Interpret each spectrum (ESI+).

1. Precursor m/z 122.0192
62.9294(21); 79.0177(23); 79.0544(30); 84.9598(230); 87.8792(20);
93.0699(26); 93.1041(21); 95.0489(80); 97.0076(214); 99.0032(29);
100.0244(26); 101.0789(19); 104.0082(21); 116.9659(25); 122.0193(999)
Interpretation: Reads as magnesium adduct ion (MgC3H7O2Na+). A better scan would help confirm this. Estimated probability 0.75. tR 0.1 min.

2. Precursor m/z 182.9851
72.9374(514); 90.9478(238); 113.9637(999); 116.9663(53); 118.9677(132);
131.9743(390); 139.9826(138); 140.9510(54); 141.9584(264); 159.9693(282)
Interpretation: Likely inorganic or metal-containing ion. Estimated probability 0.80. tR 0.0 min.

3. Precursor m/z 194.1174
58.0656(178) = C3H8N+; 71.9522(32); 107.0490(34) = C7H7O+ (C4H9NO lost); 111.9683(28); 135.0440(635) = C8H7O2+ (C3H9N lost);
194.1176(999) = C11H16NO2+ precursor
Interpretation: [M]+ of C11H16NO2; a weak lead is (4-carboxyphenyl)methyl-trimethylazanium, C[N+](C)(C)Cc1ccc(C(=O)O)cc1 or something close to it. Estimated probability 0.52. tR 0.0 min.
Candidates for C11H16NO2 [M]+, with the chance of each: (4-carboxyphenyl)methyl-trimethylazanium, C[N+](C)(C)Cc1ccc(C(=O)O)cc1, p=0.35; (3-carboxyphenyl)methyl-trimethylazanium, C[N+](C)(C)Cc1cccc(C(=O)O)c1, p=0.06; not listed, p=0.59

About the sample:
Sample origin: Homo sapiens
Instrument: Q Exactive
Preparation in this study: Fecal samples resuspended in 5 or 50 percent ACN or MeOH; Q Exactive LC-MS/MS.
Extract: 5% acetonitrile
Material: feces
Project: Fecal characterization test dataset
Keywords: feces
Accession: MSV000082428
